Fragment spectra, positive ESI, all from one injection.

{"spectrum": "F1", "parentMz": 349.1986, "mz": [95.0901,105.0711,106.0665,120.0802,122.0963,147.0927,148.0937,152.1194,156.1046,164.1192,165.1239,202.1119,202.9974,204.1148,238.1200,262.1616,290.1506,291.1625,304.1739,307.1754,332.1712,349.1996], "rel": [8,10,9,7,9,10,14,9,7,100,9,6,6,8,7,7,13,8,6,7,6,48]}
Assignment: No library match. No confident formula. By mass alone: 122.0963 C8H12N+, 105.0711 C8H9+. RT 34 s.

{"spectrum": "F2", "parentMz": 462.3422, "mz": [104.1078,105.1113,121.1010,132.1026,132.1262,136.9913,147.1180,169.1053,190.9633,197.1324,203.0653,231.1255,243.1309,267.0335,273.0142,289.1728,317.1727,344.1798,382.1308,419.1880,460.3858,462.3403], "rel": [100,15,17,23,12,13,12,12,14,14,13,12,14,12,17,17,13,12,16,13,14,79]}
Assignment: Tentative composition C24H48NO7+. RT 349 s.

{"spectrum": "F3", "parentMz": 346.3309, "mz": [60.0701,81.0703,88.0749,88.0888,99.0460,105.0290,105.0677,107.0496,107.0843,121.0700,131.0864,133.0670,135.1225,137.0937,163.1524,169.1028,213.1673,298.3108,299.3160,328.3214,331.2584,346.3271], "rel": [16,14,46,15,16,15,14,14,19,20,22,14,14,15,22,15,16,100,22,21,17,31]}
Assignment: Tentative composition C20H44NO3+. RT 364 s.

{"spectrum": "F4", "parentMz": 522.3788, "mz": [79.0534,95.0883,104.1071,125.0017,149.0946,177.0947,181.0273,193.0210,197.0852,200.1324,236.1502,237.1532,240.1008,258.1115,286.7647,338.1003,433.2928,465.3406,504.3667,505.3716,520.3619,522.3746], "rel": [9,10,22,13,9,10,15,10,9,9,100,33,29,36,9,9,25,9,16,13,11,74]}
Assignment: Tentative composition C30H52NO6+. (p = 0.87). RT 384 s.
Peak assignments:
79.0534: C6H7+
104.1071: C5H14NO+
236.1502: C10H22NO5+
240.1008: C15H14NO2+
258.1115: C15H16NO3+
433.2928: C26H41O5+
504.3667: C30H50NO5+
522.3746: C30H52NO6+ (precursor)

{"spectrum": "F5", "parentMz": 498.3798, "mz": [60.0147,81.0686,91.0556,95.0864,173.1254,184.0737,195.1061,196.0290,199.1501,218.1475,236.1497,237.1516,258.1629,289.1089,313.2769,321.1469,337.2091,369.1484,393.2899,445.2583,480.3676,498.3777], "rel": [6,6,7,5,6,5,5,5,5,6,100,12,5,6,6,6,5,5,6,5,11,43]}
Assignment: Tentative composition C28H52NO6+. (p = 0.81). RT 387 s.
Peak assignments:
81.0686: C6H9+
95.0864: C7H11+
236.1497: C10H22NO5+
480.3676: C28H50NO5+
498.3777: C28H52NO6+ (precursor)

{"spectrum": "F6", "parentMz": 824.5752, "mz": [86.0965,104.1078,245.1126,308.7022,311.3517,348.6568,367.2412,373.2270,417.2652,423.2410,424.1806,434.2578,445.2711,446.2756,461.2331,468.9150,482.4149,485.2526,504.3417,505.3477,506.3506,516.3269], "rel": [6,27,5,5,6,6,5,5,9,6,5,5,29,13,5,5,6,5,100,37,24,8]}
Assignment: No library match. No confident formula. By mass alone: 104.1078 C5H14NO+, 86.0965 C5H12N+. Often a marker: 104.1078 (choline); isomers are possible. RT 398 s.

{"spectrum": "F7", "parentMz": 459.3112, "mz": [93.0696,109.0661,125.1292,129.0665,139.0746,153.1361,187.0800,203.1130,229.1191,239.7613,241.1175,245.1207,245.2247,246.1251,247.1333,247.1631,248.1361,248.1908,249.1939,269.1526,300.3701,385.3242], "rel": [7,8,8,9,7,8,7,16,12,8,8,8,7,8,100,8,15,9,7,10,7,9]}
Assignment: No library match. No confident formula. By mass alone: 109.0661 C7H9O+, 93.0696 C7H9+. RT 400 s.

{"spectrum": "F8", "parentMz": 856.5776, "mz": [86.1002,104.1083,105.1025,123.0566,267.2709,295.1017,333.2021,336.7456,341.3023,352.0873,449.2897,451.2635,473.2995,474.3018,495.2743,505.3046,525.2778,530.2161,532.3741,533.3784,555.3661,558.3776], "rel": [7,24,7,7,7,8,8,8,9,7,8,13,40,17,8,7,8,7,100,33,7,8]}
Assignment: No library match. No confident formula. By mass alone: 105.1025 C4H13N2O+, 104.1083 C5H14NO+. Often a marker: 104.1083 (choline); isomers are possible. RT 443 s.

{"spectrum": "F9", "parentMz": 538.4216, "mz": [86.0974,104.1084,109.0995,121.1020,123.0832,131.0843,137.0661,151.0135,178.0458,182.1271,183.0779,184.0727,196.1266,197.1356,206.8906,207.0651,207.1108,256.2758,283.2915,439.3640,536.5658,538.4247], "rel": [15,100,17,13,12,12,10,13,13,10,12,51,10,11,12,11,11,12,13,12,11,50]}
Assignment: C28H61NO6P+; most likely C28H60NO6P as [M+H]+. No structure assigned. RT 505 s.

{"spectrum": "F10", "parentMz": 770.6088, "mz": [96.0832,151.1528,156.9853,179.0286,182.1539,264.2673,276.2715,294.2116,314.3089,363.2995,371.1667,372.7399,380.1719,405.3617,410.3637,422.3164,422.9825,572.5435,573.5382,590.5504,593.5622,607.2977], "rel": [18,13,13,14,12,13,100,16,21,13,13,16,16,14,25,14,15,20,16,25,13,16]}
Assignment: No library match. No confident formula. Neutral losses: C6H12O6 to 590.5504. RT 648 s.

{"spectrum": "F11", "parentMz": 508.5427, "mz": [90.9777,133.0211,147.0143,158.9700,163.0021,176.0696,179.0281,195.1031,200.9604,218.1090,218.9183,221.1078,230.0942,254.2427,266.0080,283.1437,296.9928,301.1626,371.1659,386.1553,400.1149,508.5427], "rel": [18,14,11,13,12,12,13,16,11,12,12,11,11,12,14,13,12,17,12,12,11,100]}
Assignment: Tentative composition C34H70NO+. This scan alone may not settle the call. Much of the strong signal is not assigned to this ion. RT 750 s.

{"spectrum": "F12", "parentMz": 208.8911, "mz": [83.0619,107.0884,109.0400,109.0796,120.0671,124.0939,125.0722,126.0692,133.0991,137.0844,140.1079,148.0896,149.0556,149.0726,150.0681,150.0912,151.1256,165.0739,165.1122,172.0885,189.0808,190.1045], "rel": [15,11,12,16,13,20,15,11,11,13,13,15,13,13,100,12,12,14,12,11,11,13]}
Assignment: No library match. No confident formula. RT 779 s.

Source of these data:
Species: Porites
MS platform: maXis
Study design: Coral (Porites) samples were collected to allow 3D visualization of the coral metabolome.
Material: coral tissue
Dataset: 3D Coral Metabolomics
Repository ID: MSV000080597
